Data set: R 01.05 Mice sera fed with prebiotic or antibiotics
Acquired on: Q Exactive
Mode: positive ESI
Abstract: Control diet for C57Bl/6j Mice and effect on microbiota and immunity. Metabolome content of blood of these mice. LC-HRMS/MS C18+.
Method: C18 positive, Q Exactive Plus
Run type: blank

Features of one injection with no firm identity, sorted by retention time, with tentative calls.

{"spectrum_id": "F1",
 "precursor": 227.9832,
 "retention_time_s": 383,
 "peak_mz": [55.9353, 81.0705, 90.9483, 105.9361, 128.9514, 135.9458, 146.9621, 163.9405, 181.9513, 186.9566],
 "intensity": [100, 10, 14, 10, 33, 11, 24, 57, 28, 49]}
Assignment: Reads as inorganic or metal-containing ion. Confidence 0.80.

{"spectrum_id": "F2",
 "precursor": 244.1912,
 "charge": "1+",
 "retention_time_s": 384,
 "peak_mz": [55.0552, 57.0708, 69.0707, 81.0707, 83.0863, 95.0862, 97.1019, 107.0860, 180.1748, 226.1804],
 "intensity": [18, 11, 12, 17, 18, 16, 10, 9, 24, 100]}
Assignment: Likely formula C13H25NO3 ([M+H]+, ion C13H26NO3+). Confidence 0.98.
Structure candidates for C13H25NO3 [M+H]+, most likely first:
- 13-amino-13-oxotridecanoic acid, NC(=O)CCCCCCCCCCCC(=O)O (in silico) 21%
- something else 79%
Peak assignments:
- 55.0552: C4H7+
- 57.0708: C4H9+
- 69.0707: C5H9+
- 81.0707: C6H9+
- 83.0863: C6H11+
- 95.0862: C7H11+
- 97.1019: C7H13+
- 107.0860: C8H11+
- 180.1748: C12H22N+

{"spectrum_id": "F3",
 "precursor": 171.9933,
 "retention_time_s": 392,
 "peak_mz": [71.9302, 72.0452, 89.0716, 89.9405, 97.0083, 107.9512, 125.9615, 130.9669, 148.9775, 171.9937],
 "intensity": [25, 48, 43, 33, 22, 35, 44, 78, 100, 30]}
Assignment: Reads as inorganic or metal-containing ion. Confidence 0.80.

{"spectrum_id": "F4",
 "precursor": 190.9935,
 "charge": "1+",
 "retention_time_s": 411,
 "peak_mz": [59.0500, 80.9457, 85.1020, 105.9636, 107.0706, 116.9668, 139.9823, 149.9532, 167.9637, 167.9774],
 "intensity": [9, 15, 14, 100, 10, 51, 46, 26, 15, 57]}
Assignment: Reads as inorganic or metal-containing ion. Confidence 0.80.

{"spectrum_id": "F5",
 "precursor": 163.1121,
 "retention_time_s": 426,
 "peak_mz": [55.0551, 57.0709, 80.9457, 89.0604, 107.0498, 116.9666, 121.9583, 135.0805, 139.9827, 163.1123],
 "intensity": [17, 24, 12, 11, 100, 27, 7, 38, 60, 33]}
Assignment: Ion formula probably C11H15O+. Confidence 0.70.
Peak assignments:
- 55.0551: C4H7+
- 57.0709: C4H9+
- 107.0498: C7H7O+
- 135.0805: C9H11O+
- 163.1123: precursor

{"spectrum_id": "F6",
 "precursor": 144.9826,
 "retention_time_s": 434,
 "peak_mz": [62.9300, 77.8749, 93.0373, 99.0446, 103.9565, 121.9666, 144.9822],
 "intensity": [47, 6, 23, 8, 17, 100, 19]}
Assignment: Reads as inorganic or metal-containing ion. Confidence 0.80.

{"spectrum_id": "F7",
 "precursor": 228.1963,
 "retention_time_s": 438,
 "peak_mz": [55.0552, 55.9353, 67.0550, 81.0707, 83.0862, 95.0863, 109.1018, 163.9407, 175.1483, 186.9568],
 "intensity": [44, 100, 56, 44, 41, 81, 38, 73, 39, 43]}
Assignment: Ion formula probably C13H26NO2+. Confidence 0.55.
Peak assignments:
- 55.0552: C4H7+
- 67.0550: C5H7+
- 81.0707: C6H9+
- 83.0862: C6H11+
- 95.0863: C7H11+
- 109.1018: C8H13+
- 175.1483: C13H19+

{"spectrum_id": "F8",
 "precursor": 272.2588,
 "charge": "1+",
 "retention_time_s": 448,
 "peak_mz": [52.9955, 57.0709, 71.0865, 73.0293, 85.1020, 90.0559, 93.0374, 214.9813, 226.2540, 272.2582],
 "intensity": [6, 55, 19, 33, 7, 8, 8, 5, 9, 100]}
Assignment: Neutral losses: CH2O2 to 226.2540. Candidate ion formulas, none certain: C16H34NO2+, score 0.90. The first would be C16H33NO2 as [M+H]+. If C16H34NO2+: peaks explained: 226.2540 C15H32N+, 90.0559 C3H8NO2+, 85.1020 C6H13+, 73.0293 C3H5O2+, 71.0865 C5H11+, 57.0709 C4H9+.

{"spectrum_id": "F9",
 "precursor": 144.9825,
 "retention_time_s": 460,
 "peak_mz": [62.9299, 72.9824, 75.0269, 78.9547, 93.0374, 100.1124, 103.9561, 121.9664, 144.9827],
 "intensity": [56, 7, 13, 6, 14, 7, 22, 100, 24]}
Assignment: Reads as inorganic or metal-containing ion. Confidence 0.80.

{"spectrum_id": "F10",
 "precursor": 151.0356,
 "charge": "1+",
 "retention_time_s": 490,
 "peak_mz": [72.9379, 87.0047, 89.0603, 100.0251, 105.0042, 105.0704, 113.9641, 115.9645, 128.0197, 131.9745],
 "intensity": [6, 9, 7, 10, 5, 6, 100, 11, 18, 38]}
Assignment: No annotation.

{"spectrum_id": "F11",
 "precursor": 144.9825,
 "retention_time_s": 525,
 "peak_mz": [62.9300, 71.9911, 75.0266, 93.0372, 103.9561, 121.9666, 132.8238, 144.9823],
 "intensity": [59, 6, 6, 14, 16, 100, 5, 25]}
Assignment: Reads as inorganic or metal-containing ion. This scan alone may not settle the call. Confidence 0.78.

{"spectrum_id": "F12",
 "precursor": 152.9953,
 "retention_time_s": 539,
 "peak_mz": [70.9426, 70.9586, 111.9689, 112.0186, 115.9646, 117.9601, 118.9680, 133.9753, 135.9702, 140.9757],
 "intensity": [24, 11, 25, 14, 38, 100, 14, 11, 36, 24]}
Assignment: Reads as inorganic or metal-containing ion. Confidence 0.80.

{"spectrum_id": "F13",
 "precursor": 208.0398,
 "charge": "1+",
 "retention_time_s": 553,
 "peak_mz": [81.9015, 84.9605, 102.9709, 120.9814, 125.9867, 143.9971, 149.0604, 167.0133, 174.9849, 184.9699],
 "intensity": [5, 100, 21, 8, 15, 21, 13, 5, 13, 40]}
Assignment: Reads as calcium adduct ion (CaC7H10N3O2+). Confidence 0.66.

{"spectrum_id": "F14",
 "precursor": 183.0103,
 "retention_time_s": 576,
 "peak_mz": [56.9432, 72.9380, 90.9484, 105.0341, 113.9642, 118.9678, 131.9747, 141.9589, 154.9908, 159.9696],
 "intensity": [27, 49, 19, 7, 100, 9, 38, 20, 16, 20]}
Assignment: Reads as inorganic or metal-containing ion. Confidence 0.80.

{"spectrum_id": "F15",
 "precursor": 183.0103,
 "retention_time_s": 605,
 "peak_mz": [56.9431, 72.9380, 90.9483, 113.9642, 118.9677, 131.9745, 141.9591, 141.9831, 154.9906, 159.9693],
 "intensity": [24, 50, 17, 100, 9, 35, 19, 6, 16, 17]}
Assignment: Reads as inorganic or metal-containing ion. Confidence 0.80.
